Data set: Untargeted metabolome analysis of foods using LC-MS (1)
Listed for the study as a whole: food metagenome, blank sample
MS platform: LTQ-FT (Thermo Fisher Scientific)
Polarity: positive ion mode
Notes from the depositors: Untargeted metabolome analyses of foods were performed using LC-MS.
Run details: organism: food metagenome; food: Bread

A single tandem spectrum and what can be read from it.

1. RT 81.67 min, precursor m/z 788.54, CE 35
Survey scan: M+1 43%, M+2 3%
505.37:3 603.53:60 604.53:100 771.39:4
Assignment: Ion C42H79NO10P+, likely [M+H]+ of C42H78NO10P; structure open.
